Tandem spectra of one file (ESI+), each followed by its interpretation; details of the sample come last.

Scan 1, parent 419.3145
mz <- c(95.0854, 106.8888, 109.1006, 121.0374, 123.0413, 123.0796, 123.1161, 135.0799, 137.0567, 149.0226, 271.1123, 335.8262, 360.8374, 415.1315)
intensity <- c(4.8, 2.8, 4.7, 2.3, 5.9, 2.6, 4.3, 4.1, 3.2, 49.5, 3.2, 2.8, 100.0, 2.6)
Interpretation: C26H43O4+; most likely C26H42O4 as [M+H]+. No structure assigned. Some main peaks are unassigned, so the spectrum may be mixed. RT = 4929 s

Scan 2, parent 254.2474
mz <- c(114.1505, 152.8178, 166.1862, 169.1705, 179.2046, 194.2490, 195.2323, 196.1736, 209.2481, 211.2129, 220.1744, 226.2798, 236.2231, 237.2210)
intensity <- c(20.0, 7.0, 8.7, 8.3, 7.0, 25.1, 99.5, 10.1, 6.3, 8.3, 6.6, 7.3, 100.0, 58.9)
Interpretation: Best ion formula, uncertain: C16H32NO+. Some main peaks are unassigned, so the spectrum may be mixed. RT = 4956 s

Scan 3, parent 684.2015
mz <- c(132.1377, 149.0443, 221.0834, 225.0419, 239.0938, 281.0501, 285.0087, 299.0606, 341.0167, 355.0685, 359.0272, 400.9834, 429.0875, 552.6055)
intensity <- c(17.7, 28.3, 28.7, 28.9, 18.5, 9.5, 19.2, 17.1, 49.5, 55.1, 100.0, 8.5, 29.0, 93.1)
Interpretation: Likely siloxane background ion. RT = 4939 s

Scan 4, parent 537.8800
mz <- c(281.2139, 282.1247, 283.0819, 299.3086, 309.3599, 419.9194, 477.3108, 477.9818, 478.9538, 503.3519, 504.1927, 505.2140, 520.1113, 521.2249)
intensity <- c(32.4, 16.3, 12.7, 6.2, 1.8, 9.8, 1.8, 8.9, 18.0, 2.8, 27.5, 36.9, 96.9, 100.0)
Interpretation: Likely inorganic or metal-containing ion. A better scan would help confirm this. RT = 4947 s

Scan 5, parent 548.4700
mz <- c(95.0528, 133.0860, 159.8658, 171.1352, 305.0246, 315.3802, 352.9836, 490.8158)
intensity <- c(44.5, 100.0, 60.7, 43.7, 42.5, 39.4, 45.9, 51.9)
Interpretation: Best ion formula, uncertain: C34H62NO4+. A better scan would help confirm this. RT = 4969 s

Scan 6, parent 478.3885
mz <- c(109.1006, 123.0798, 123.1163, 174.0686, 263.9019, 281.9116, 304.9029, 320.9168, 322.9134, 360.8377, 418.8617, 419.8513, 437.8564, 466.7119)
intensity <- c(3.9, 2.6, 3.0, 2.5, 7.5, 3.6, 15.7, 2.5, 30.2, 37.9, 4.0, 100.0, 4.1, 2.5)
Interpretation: Best ion formula, uncertain: C29H52NO4+. A better scan would help confirm this. Some main peaks are unassigned, so the spectrum may be mixed. RT = 4961 s

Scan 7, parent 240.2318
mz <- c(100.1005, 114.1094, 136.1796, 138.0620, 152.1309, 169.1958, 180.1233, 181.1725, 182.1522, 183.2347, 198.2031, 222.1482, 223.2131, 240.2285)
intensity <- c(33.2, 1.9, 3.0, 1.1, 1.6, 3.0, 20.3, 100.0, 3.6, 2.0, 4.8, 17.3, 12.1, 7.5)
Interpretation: Best ion formula, uncertain: C15H30NO+. A better scan would help confirm this. Some main peaks are unassigned, so the spectrum may be mixed. RT = 4978 s

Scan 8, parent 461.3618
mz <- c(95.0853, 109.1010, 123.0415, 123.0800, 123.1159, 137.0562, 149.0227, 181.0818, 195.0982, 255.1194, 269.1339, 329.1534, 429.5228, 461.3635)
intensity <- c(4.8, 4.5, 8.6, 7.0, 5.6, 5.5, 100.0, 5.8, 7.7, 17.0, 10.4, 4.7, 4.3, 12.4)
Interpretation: C29H49O4+; most likely C29H48O4 as [M+H]+. No structure assigned. Likely class: Benzene and substituted derivatives. A better scan would help confirm this. RT = 4987 s.
Peaks: 95.0853 = C7H11+; 109.1010 = C8H13+; 123.0800 = C8H11O+; 123.1159 = C9H15+; 149.0227 = C8H5O3+; 461.3635 = C29H49O4+ precursor
Structure candidates for C29H48O4 [M+H]+, most likely first: 0.11 1-O-decyl 2-O-undecyl benzene-1,2-dicarboxylate, CCCCCCCCCCCOC(=O)c1ccccc1C(=O)OCCCCCCCCCC; 0.10 2-henicosoxycarbonylbenzoic acid, CCCCCCCCCCCCCCCCCCCCCOC(=O)c1ccccc1C(=O)O; 0.79 not listed

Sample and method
Source: Homo sapiens
Mass spectrometer: LTQ Orbitrap Velos
Sample metadata: method: lipidomics LC-MS/MS, HSST3 column, positive mode; material: primary lung fibroblasts; treatment: icMERS-CoV infection; time: 36 h
Title: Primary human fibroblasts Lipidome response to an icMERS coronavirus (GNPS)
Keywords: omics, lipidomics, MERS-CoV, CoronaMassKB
